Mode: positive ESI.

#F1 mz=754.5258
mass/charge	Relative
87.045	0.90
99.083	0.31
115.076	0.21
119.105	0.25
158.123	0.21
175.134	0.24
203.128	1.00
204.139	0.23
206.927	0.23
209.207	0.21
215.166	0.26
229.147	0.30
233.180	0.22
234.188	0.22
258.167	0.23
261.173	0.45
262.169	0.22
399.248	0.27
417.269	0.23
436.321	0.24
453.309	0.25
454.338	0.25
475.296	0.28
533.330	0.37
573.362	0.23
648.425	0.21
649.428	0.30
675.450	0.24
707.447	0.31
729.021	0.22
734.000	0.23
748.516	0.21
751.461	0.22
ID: Small ions: 119.105 C6H15O2+, 87.045 C4H7O2+. Candidate ion formulas, none certain: C45H72NO8+ (score 0.09, explains 86%). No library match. RT 584 s.

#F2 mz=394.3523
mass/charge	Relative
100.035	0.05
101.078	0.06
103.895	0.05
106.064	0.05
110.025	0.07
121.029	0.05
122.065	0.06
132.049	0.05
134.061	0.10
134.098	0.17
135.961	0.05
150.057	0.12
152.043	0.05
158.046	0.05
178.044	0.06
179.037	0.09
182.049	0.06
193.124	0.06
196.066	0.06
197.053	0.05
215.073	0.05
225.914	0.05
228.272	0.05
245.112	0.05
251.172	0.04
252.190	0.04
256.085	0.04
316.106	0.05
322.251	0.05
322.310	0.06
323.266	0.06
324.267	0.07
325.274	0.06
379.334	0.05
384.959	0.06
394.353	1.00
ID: Ion formula probably C21H48NO5+. The call may need more than this one scan. RT 590 s.

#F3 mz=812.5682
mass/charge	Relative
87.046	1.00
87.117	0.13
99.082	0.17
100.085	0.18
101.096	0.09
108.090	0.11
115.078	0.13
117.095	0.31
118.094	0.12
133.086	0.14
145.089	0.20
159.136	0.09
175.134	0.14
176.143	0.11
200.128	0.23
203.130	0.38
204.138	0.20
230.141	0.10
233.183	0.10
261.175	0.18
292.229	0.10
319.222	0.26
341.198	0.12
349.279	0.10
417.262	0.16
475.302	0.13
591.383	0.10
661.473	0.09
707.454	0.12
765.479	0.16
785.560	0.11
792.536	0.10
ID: Neutral losses: HCN to 785.560. Small ions: 99.082 C6H11O+, 87.117 C6H15+. No confident formula. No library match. RT 597 s.

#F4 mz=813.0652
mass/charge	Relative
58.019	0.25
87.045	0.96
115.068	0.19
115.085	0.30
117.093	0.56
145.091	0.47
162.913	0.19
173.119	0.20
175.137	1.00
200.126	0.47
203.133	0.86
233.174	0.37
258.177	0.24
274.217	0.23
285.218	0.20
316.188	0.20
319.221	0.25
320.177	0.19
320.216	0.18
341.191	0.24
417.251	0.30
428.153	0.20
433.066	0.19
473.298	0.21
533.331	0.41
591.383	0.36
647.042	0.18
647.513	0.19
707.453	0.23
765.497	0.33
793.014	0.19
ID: Small ions: 115.085 C5H11N2O+, 87.045 C4H7O2+. No confident formula. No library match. RT 599 s.

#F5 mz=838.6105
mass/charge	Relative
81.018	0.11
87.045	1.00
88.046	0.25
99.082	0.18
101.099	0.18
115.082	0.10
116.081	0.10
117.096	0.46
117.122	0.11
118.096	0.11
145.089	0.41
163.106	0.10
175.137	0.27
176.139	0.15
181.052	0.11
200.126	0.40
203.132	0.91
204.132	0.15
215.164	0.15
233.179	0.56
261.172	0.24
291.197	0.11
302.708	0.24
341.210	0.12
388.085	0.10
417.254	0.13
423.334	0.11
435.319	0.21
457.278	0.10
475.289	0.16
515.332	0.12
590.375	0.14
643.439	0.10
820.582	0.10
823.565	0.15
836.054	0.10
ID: Small ions: 163.106 C6H15N2O3+, 99.082 C6H11O+, 87.045 C4H7O2+. No confident formula. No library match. RT 605 s.

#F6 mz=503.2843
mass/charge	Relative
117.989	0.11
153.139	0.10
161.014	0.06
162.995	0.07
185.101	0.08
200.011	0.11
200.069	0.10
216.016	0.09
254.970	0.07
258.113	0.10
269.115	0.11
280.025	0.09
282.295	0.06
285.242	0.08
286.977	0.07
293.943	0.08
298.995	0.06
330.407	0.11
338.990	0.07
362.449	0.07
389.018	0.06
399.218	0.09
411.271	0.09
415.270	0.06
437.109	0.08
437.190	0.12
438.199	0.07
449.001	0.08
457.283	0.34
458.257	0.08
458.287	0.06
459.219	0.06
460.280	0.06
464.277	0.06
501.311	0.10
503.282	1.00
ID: Neutral losses: HNCO to 460.280. Small ions: 153.139 C9H17N2+. No confident formula. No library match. RT 801 s.

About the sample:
Acquired on: maXis
Method: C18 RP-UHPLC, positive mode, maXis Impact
Run type: blank
Data set: Breast Milk metabolomics - Solvent Screen - take 2
Keywords: human samples, breast milk
